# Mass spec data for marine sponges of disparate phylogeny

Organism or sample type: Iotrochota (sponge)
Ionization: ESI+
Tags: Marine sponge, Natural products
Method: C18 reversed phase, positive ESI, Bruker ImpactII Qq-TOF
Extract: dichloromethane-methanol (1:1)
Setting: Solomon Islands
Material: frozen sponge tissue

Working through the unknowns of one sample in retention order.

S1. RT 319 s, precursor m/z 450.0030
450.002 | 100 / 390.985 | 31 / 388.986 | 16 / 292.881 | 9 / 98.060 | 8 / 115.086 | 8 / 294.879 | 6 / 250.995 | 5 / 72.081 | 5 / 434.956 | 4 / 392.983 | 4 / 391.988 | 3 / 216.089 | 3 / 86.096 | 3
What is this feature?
Likely inorganic or metal-containing ion.

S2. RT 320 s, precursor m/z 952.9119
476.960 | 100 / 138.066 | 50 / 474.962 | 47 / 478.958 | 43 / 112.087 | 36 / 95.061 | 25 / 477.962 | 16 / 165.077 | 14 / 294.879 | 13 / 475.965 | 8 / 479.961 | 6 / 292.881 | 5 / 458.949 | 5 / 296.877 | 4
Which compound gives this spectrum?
Possibly a dimer of the ion at 476.960. By mass alone: 138.066 C6H8N3O+, 112.087 C5H10N3+, 95.061 C5H7N2+. No formula scored well. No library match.

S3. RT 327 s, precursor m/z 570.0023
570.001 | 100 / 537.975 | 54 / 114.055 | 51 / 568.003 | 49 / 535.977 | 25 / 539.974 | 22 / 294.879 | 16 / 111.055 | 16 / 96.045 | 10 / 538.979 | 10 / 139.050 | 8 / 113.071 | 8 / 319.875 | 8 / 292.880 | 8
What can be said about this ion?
Losses from the precursor: CH4O to 537.975. By mass alone: 139.050 C6H7N2O2+, 114.055 C5H8NO2+, 113.071 C5H9N2O+, 111.055 C5H7N2O+, 96.045 C5H6NO+. No formula scored well. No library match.

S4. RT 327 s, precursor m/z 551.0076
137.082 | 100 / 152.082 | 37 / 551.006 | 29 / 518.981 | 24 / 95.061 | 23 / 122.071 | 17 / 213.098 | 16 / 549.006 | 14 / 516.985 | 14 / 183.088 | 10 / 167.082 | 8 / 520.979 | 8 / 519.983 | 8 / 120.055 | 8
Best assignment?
Losses from the precursor: CH4O to 518.981. By mass alone: 122.071 C6H8N3+, 120.055 C6H6N3+, 95.061 C5H7N2+. No formula scored well. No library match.

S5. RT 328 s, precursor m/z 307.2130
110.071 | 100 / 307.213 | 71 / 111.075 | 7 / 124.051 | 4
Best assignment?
Best ion formula, uncertain: C16H27N4O2+.
Annotated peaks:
  110.071 C5H8N3+
  124.051 C5H6N3O+
  307.213 precursor

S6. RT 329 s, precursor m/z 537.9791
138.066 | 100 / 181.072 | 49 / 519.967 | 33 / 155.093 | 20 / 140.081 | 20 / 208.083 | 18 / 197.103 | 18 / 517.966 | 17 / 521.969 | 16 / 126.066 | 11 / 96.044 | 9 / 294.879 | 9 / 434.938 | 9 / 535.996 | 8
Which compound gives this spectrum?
Losses from the precursor: H2O to 519.967. By mass alone: 155.093 C6H11N4O+, 140.081 C6H10N3O+, 126.066 C5H8N3O+, 96.044 C5H6NO+. No formula scored well. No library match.

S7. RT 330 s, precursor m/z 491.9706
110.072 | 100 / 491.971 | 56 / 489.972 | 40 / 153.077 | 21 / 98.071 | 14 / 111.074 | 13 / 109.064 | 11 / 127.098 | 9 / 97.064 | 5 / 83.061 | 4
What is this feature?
By mass alone: 153.077 C6H9N4O+, 127.098 C5H11N4+, 98.071 C4H8N3+. No formula scored well. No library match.

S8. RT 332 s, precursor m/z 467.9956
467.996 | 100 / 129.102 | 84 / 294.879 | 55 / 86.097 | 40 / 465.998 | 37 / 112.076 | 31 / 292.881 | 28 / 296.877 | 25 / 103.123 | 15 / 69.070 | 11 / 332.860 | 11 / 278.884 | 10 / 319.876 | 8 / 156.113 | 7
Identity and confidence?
By mass alone: 156.113 C7H14N3O+, 129.102 C6H13N2O+, 112.076 C6H10NO+, 103.123 C5H15N2+, 86.097 C5H12N+, 69.070 C5H9+. Possible markers: 86.097 (leucine or isoleucine immonium). Candidate ion formulas, none certain: C18H16BrClN3O5+, score 0.10. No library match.

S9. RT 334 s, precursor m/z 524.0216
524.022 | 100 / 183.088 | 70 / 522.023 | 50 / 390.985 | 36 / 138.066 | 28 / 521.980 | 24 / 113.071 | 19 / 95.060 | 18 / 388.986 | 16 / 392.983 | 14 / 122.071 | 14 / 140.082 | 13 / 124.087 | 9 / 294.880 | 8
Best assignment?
By mass alone: 140.082 C6H10N3O+, 124.087 C6H10N3+, 113.071 C5H9N2O+, 95.060 C5H7N2+. No formula scored well. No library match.

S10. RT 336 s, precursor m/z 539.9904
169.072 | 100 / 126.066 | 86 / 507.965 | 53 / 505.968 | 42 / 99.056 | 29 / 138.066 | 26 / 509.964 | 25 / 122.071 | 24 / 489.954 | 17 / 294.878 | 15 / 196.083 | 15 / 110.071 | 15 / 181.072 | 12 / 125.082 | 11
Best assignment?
By mass alone: 138.066 C6H8N3O+, 126.066 C5H8N3O+, 125.082 C5H9N4+, 110.071 C5H8N3+, 99.056 C4H7N2O+. No formula scored well. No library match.

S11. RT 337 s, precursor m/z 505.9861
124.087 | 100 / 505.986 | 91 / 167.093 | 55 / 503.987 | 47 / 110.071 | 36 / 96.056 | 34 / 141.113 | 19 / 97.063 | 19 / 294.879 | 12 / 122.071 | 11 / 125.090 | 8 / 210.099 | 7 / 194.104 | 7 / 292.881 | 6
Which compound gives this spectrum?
By mass alone: 167.093 C7H11N4O+, 141.113 C6H13N4+, 124.087 C6H10N3+, 122.071 C6H8N3+, 110.071 C5H8N3+. Possible markers: 110.071 (histidine immonium). No formula scored well. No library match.

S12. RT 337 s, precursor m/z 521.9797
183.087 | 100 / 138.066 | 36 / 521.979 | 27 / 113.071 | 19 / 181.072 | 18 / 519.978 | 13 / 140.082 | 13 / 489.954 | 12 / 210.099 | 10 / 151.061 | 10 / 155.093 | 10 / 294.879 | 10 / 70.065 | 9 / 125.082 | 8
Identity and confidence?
By mass alone: 140.082 C6H10N3O+, 138.066 C6H8N3O+, 125.082 C5H9N4+, 113.071 C5H9N2O+, 70.065 C4H8N+. No formula scored well. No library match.

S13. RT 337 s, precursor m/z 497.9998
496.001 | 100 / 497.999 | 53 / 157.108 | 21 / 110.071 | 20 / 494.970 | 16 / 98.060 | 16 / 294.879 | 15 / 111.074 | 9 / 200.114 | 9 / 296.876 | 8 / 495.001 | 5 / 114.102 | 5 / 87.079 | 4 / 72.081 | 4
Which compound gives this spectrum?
By mass alone: 157.108 C6H13N4O+, 114.102 C5H12N3+, 110.071 C5H8N3+, 98.060 C5H8NO+. Possible markers: 110.071 (histidine immonium). No formula scored well. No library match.

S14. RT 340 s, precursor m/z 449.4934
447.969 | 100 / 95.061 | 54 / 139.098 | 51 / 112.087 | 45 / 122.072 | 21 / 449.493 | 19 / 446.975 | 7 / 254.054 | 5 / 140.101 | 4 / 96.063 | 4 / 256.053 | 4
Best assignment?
By mass alone: 112.087 C5H10N3+, 95.061 C5H7N2+. No formula scored well. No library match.

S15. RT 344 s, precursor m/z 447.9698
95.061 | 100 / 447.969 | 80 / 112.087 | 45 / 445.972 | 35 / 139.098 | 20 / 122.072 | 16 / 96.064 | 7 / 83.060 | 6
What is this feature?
By mass alone: 95.061 C5H7N2+, 83.060 C4H7N2+. No formula scored well. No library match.

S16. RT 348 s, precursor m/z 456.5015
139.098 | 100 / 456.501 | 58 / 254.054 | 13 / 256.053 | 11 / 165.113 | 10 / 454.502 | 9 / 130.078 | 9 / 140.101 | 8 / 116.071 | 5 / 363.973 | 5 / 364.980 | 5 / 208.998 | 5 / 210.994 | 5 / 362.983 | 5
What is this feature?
By mass alone: 165.113 C8H13N4+, 139.098 C6H11N4+. No formula scored well. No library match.

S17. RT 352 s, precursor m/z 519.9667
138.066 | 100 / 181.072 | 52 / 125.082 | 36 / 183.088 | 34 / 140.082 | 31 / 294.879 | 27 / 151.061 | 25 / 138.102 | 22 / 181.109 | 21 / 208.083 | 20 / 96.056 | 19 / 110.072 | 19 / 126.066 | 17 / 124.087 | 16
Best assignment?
By mass alone: 140.082 C6H10N3O+, 138.102 C7H12N3+, 126.066 C5H8N3O+, 124.087 C6H10N3+, 96.056 C4H6N3+. No formula scored well. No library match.

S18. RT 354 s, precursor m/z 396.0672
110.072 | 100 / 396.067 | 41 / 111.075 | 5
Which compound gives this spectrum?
C15H19BrN5O3+; most likely C15H18BrN5O3 as [M+H]+. No structure assigned.
Candidates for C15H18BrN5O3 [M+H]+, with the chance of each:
  COc1ccc(CC(=NO)C(=O)NCCc2c[nH]c(=N)[nH]2)cc1Br (in silico): 14%
  something else: 86%
Annotated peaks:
  110.072 C5H8N3+
  396.067 precursor

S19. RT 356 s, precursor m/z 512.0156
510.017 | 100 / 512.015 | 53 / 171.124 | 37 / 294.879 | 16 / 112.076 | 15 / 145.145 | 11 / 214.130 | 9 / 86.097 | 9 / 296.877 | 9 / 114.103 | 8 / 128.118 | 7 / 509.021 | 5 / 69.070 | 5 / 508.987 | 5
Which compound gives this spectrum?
By mass alone: 145.145 C6H17N4+, 112.076 C6H10NO+, 86.097 C5H12N+, 69.070 C5H9+. No formula scored well. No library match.

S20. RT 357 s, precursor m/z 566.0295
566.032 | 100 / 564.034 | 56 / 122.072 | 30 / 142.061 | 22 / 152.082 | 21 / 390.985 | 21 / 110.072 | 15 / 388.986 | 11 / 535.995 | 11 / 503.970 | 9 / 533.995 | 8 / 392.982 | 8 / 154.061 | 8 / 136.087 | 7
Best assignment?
By mass alone: 154.061 C6H8N3O2+, 142.061 C5H8N3O2+. No formula scored well. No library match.

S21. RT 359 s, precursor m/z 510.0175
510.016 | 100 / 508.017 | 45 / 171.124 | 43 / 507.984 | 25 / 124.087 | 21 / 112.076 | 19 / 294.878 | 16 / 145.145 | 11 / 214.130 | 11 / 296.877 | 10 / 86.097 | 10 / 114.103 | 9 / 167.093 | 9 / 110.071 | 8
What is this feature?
By mass alone: 145.145 C6H17N4+, 124.087 C6H10N3+, 112.076 C6H10NO+, 110.071 C5H8N3+, 86.097 C5H12N+. Possible markers: 110.071 (histidine immonium), 86.097 (leucine or isoleucine immonium). No formula scored well. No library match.

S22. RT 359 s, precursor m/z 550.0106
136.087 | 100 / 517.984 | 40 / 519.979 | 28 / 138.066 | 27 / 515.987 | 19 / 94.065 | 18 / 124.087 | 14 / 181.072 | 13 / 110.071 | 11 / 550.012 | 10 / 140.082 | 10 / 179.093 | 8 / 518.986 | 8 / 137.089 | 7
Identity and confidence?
Best ion formula, uncertain: C18H24Br2N5O5+. The selected precursor is its M+2 isotope peak.

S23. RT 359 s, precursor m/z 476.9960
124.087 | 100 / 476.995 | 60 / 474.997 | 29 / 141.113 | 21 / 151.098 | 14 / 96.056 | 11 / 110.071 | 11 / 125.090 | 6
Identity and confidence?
By mass alone: 151.098 C7H11N4+, 141.113 C6H13N4+, 124.087 C6H10N3+, 110.071 C5H8N3+. No formula scored well. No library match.

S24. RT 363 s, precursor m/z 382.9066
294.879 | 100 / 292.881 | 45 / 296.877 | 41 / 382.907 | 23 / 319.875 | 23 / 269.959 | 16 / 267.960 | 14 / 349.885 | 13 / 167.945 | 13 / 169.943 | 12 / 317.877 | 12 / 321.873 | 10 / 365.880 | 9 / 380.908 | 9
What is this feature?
Likely inorganic or metal-containing ion.

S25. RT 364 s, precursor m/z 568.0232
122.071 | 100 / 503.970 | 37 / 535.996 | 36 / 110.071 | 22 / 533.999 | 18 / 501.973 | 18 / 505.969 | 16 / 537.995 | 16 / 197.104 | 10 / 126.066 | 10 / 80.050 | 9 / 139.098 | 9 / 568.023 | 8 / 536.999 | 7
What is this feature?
Losses from the precursor: CH4O to 535.996. By mass alone: 139.098 C6H11N4+, 80.050 C5H6N+. No formula scored well. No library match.

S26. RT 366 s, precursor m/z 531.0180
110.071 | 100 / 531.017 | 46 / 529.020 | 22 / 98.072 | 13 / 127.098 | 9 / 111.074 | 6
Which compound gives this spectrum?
By mass alone: 127.098 C5H11N4+, 110.071 C5H8N3+. Possible markers: 110.071 (histidine immonium). No formula scored well. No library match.

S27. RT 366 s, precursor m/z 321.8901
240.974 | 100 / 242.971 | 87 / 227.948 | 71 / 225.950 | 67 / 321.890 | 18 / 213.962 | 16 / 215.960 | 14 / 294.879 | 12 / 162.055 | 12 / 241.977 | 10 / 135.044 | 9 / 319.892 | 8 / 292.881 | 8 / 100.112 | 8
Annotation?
Likely inorganic or metal-containing ion.

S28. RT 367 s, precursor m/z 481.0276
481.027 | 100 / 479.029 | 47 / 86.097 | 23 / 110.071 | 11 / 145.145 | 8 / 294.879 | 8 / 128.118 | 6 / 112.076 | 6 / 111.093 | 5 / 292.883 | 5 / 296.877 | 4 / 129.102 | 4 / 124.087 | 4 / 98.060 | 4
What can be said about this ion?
By mass alone: 145.145 C6H17N4+, 129.102 C6H13N2O+, 128.118 C6H14N3+, 112.076 C6H10NO+, 110.071 C5H8N3+, 98.060 C5H8NO+, 86.097 C5H12N+. Possible markers: 110.071 (histidine immonium), 86.097 (leucine or isoleucine immonium). No formula scored well. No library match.

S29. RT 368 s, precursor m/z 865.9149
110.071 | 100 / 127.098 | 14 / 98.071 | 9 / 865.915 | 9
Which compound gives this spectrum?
By mass alone: 127.098 C5H11N4+, 110.071 C5H8N3+, 98.071 C4H8N3+. Possible markers: 110.071 (histidine immonium). No formula scored well. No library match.
